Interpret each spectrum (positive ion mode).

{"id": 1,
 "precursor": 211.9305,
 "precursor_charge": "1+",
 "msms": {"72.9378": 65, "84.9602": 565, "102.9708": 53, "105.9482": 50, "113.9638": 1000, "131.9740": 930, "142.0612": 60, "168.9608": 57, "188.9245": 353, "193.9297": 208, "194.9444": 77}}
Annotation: Reads as inorganic or metal-containing ion. Confidence 0.80. tR 87 s.

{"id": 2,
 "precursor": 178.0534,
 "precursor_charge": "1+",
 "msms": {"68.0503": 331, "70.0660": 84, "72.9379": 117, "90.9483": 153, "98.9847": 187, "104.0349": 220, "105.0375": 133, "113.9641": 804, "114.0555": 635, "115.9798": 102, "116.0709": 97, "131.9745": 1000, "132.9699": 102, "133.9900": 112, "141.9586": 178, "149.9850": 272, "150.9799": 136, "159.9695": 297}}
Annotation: Ion formula probably C6H12NO3S+. The call may need more than this one scan. Much of the strong signal is not assigned to this ion. tR 92 s.

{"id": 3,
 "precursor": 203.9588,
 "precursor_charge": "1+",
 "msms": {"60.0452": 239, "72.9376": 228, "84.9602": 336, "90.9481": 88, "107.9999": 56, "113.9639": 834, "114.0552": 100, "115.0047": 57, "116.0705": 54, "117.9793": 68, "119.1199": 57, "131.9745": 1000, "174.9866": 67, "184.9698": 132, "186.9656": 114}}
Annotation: Reads as inorganic or metal-containing ion. Confidence 0.80. tR 88 s.

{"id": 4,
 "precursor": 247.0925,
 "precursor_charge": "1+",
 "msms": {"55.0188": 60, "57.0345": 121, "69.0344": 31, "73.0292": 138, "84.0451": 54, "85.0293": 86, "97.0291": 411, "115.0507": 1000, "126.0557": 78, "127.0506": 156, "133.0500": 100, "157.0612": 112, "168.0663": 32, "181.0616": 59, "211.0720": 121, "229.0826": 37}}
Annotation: [M+H]+ of C9H14N2O6, probably 5,6-Dihydrouridine, O=C1CCN(C2OC(CO)C(O)C2O)C(=O)N1. Confidence 0.71. tR 86 s.
Fragment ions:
  55.0188: C3H3O+
  57.0345: C3H5O+
  73.0292: C3H5O2+
  84.0451: C4H6NO+
  85.0293: C4H5O2+
  97.0291: C5H5O2+
  115.0507: C4H7N2O2+ from *N1CCC(=O)NC1=O
  126.0557: C6H8NO2+
  127.0506: C5H7N2O2+
  133.0500: C5H9O4+ from *C1OC(CO)C(O)C1O
  157.0612: C6H9N2O3+ (loss of C3H6O3)
  181.0616: C8H9N2O3+ (loss of CH6O3)
  211.0720: C9H11N2O4+ (loss of 2 H2O)
Possible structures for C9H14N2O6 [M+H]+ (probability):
  5,6-Dihydrouridine, O=C1CCN(C2OC(CO)C(O)C2O)C(=O)N1 (0.71)
  none of these (0.29)

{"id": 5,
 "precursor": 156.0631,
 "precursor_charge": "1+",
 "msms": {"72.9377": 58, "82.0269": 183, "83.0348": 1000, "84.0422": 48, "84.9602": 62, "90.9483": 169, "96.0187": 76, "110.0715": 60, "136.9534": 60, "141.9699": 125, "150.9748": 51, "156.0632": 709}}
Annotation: Ion formula probably C5H11NNaO3+. Confidence 0.64. tR 91 s.
Fragment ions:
  82.0269: C2H5NNaO+ (loss of C3H6O2)
  84.0422: C2H7NNaO+ (loss of C3H4O2)
  156.0632: precursor
Possible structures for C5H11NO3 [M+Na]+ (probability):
  1-hydroxy-N,N-dimethyl-1-oxopropan-2-amine oxide, CC(C(=O)O)[N+](C)(C)[O-] (in silico) (0.18)
  none of these (0.82)

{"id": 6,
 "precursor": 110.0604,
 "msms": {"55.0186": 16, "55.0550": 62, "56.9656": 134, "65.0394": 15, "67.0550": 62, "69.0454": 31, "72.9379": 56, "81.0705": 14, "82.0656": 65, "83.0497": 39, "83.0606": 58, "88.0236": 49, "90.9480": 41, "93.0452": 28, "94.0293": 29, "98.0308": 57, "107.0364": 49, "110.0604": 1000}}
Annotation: Ion formula probably C6H8NO+. tR 83 s.

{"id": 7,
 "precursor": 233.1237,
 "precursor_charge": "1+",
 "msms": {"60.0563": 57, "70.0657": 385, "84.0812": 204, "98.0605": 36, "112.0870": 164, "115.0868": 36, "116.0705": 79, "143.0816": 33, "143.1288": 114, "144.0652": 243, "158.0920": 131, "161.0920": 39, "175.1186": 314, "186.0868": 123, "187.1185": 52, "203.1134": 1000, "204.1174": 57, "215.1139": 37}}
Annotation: Ion formula probably C8H17N4O4+. Confidence 0.53. tR 84 s.
Fragment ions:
  70.0657: C4H8N+
  84.0812: C5H10N+
  112.0870: C5H10N3+
  116.0705: C5H10NO2+
  143.1288: C6H15N4+ (loss of C2H2O4)
  144.0652: C6H10NO3+ (loss of C2H7N3O)
  158.0920: C6H12N3O2+ (loss of C2H5NO2)
  175.1186: C6H15N4O2+ (loss of C2H2O2)
  186.0868: C7H12N3O3+ (loss of CH5NO)
  187.1185: C7H15N4O2+ (loss of CH2O2)
  203.1134: C7H15N4O3+ (loss of CH2O)

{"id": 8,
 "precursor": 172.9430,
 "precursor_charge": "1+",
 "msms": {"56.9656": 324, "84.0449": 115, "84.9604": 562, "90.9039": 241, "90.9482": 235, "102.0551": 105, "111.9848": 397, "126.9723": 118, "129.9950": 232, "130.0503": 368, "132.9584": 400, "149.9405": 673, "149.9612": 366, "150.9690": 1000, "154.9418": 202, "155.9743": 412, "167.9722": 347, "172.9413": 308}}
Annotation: Unassigned. tR 82 s.

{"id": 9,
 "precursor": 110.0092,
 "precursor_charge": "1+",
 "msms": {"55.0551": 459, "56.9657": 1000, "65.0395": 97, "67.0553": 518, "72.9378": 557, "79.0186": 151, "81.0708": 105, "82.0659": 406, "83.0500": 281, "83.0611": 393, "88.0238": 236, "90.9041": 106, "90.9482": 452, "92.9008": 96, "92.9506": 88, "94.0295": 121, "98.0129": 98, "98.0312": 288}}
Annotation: Unknown. tR 87 s.

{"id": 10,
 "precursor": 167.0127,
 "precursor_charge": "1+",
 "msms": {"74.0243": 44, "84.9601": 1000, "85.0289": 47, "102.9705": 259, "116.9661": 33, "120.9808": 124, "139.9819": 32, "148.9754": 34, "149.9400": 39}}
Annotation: Reads as inorganic or metal-containing ion. Confidence 0.80. tR 83 s.

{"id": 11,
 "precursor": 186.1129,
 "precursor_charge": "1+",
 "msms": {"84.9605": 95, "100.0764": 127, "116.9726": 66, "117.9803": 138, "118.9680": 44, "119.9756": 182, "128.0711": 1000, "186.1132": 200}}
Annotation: Ion formula probably C9H16NO3+. The call may need more than this one scan. Confidence 0.74. tR 92 s.
Fragment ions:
  100.0764: C5H10NO+ (loss of C4H6O2)
  128.0711: C6H10NO2+ (loss of C3H6O)
  186.1132: precursor
Possible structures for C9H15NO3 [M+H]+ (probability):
  CC(=O)CCN1CCCC1C(=O)O (in silico) (0.12)
  none of these (0.88)

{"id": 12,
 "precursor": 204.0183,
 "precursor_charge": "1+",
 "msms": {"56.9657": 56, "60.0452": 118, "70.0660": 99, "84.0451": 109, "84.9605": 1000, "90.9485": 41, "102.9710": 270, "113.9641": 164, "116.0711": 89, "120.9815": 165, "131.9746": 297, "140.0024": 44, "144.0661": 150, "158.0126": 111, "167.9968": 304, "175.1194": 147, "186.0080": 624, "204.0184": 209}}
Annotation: Probably not a sample metabolite as such: calcium adduct ion, CaC5H10NO5+. Confidence 0.71. tR 82 s.

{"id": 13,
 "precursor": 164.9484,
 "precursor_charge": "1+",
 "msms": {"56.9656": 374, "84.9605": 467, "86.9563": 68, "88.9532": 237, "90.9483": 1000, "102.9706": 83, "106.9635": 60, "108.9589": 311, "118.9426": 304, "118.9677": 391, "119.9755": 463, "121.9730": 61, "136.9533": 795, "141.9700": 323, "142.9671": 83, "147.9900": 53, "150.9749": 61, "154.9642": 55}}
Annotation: Reads as inorganic or metal-containing ion. Confidence 0.80. tR 89 s.

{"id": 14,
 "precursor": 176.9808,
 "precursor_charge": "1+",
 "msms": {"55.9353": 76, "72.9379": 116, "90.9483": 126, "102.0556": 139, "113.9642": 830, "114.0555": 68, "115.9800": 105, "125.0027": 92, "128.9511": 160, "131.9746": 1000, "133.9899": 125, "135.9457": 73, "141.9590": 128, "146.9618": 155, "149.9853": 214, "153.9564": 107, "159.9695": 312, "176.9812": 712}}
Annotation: Reads as inorganic or metal-containing ion. Confidence 0.80. tR 89 s.

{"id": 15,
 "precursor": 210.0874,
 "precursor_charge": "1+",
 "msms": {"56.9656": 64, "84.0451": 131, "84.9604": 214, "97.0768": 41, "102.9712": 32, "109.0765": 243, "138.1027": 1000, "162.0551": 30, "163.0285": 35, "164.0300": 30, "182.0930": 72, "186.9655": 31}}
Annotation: Ion formula probably C9H12N3O3+. Confidence 0.69. tR 81 s.
Fragment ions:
  84.0451: C4H6NO+
  97.0768: C5H9N2+
  109.0765: C6H9N2+
  138.1027: C7H12N3+ (loss of C2O3)
  182.0930: C8H12N3O2+ (loss of CO)

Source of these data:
Source: Equus caballus
Study design: Plasma from Arabian horses with equine metabolic syndrome (obesity, hyperinsulinemia) and matched controls was profiled by untargeted LC-MS to find metabolic markers. Groups are control, EMS and EMS treated.
This injection: method: dd-MS2 acquisition; material: blood plasma
Data set: Metabolomics Workbench ST000244 - GNPS - Metabolomic Diagnosis in Horse
Tags: Metabolomics Workbench, ST000244, comparison
MassIVE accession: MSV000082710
